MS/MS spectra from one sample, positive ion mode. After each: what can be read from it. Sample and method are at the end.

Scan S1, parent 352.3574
69.0711/333 | 71.0870/144 | 79.0546/163 (C6H7+) | 81.0712/376 | 83.0867/1000 | 86.0596/191 (C4H8NO+) | 93.0704/355 (C7H9+) | 95.0857/597 (C7H11+) | 97.0644/462 (C6H9O+) | 97.1012/910 (C7H13+) | 100.0761/712 (C5H10NO+) | 107.0856/542 (C8H11+) | 109.1016/355 (C8H13+) | 111.0806/554 (C7H11O+) | 111.1167/410 (C8H15+) | 114.0911/847 (C6H12NO+) | 121.1006/456 (C9H13+) | 125.0962/543 (C8H13O+) | 128.1072/408 (C7H14NO+) | 135.1164/832 (C10H15+) | 136.1194/132 | 139.1104/410 (C9H15O+) | 142.1242/217 | 149.1316/853 (C11H17+) | 153.1263/217 (C10H17O+) | 156.1370/275 (C9H18NO+) | 163.1469/236 (C12H19+) | 167.1432/182 (C11H19O+) | 170.1529/130 (C10H20NO+) | 177.1607/202 | 198.1843/134 (C12H24NO+) | 293.2845/132 (C20H37O+ (loss of C3H9N)) | 310.3422/186 | 317.3214/378 | 335.3339/355 | 352.3561/881 (C23H46NO+ (precursor))
Call: Composition C23H46NO+; not identified further. Retention 9.5 min.

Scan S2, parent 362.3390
69.0709/298 | 81.0709/427 | 83.0858/692 (C6H11+) | 86.0604/210 (C4H8NO+) | 93.0695/326 (C7H9+) | 95.0853/567 (C7H11+) | 97.0655/352 (C6H9O+) | 97.1013/1000 (C7H13+) | 100.0759/555 (C5H10NO+) | 107.0859/573 (C8H11+) | 109.1010/474 (C8H13+) | 111.0802/567 (C7H11O+) | 111.1174/397 (C8H15+) | 114.0912/756 (C6H12NO+) | 121.1006/695 (C9H13+) | 123.1166/296 (C9H15+) | 125.0946/423 | 128.1060/584 (C7H14NO+) | 135.1168/920 (C10H15+) | 137.1322/136 (C10H17+) | 139.1106/342 (C9H15O+) | 142.1219/422 (C8H16NO+) | 149.1318/706 (C11H17+) | 153.1285/256 | 156.1369/260 | 163.1471/407 (C12H19+) | 170.1528/155 (C10H20NO+) | 177.1640/205 (C13H21+) | 184.1691/209 (C11H22NO+) | 191.1816/127 | 198.1869/170 | 219.2097/155 | 310.3098/126 (C20H40NO+ (loss of C2H5Na)) | 324.3610/224 | 331.3358/364 | 349.3448/525
Call: Tentative composition C22H45NNaO+. This ion alone may not settle the call. Retention 9.8 min.

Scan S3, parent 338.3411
69.0717/383 | 100.0764/398 (C5H10NO+) | 102.0941/307 | 111.0806/478 (C7H11O+) | 111.1182/502 | 114.0919/354 (C6H12NO+) | 116.1064/422 (C6H14NO+) | 121.0996/546 | 135.1159/323 (C10H15+) | 296.3417/378 | 338.3419/1000 (C22H44NO+ (precursor))
Call: Likely formula C22H43NO ([M+H]+, ion C22H44NO+). Retention 9.9 min.

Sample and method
Organism: Mus musculus
Instrument: impact
Preparation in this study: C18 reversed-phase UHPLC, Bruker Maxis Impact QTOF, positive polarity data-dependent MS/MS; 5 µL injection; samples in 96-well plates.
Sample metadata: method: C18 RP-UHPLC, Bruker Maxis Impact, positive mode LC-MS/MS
Tags: GNPS, Metabolomics, mus musculus
